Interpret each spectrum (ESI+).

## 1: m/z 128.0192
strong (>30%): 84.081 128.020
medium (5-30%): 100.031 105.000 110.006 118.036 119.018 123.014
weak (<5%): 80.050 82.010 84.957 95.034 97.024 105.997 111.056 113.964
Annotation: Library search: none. No confident formula. RT = 0.3 min

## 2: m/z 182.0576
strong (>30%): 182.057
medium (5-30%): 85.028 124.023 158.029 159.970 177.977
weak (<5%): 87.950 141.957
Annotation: Tentative composition C7H13KNO2+. This ion alone may not settle the call. RT = 0.3 min

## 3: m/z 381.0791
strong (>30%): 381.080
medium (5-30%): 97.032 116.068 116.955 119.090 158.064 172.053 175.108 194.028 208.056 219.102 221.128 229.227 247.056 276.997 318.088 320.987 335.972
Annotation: Tentative composition C12H22KO11+. This ion alone may not settle the call. RT = 0.3 min

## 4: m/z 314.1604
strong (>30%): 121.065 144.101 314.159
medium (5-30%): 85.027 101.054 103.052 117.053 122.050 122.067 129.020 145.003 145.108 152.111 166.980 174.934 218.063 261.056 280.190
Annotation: Likely formula C15H23NO6 ([M+H]+, ion C15H24NO6+). This scan alone may not settle the call. RT = 0.3 min.
Assigned peaks: 85.027 C4H5O2+; 117.053 C5H9O3+; 121.065 C8H9O+; 144.101 C7H14NO2+; 314.159 C15H24NO6+ (precursor)
Ranked candidates for C15H23NO6 [M+H]+: CNCCc1ccc(OC2OC(CO)C(O)C(O)C2O)cc1 (in silico): 17%; not listed: 83%

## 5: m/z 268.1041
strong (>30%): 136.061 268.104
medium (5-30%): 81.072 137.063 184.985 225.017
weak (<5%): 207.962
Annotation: Tentatively Adenosine, Nc1ncnc2c1ncn2C1OC(CO)C(O)C1O or a related isomer (C10H13N5O4, [M+H]+). This scan alone may not settle the call. RT = 0.5 min.
Assigned peaks: 136.061 C5H6N5+; 268.104 C10H14N5O4+ (precursor)
Ranked candidates for C10H13N5O4 [M+H]+: Adenosine, Nc1ncnc2c1ncn2C1OC(CO)C(O)C1O: 30%; 4-(6-aminopurin-9-yl)-2-(hydroxymethyl)oxolane-3,4-diol, Nc1ncnc2c1ncn2C1(O)COC(CO)C1O: 3%; not listed: 67%

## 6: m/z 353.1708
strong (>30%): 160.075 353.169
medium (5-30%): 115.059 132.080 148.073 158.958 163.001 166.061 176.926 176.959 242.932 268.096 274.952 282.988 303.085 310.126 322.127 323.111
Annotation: Likely formula C17H24N2O6 ([M+H]+, ion C17H25N2O6+). This scan alone may not settle the call. RT = 0.6 min.
Assigned peaks: 132.080 C9H10N+; 160.075 C10H10NO+; 268.096 C16H14NO3+ loss of CH11NO3; 310.126 C15H20NO6+ loss of C2H5N; 322.127 C16H20NO6+ loss of CH5N; 353.169 C17H25N2O6+ (precursor)
Ranked candidates for C17H24N2O6 [M+H]+: CNCCc1c[nH]c2ccc(OC3OC(CO)C(O)C(O)C3O)cc12: 44%; not listed: 56%

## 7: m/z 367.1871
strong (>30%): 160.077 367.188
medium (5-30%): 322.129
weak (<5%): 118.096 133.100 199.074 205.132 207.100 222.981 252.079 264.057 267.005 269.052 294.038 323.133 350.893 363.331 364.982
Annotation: Likely formula C18H26N2O6 ([M+H]+, ion C18H27N2O6+). This scan alone may not settle the call. RT = 0.6 min.
Assigned peaks: 133.100 C10H13+; 160.077 C10H10NO+; 199.074 C13H11O2+; 205.132 C12H17N2O+; 207.100 C12H15O3+; 322.129 C16H20NO6+ loss of C2H7N; 367.188 C18H27N2O6+ (precursor)
Ranked candidates for C18H26N2O6 [M+H]+: CN(C)CCc1c[nH]c2ccc(OC3OC(CO)C(O)C(O)C3O)cc12: 48%; CN(C)CCc1c[nH]c2cc(OC3OC(CO)C(O)C(O)C3O)ccc12: 17%; not listed: 35%

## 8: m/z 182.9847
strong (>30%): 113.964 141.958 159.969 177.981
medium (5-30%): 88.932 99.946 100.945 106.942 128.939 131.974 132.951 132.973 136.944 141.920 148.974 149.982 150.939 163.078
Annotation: Reads as inorganic or metal-containing ion. RT = 0.8 min

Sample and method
Source: Citrus sinensis
Acquired on: maXis 4G
Extract: ethanol (100%)
Material: leaf
Project: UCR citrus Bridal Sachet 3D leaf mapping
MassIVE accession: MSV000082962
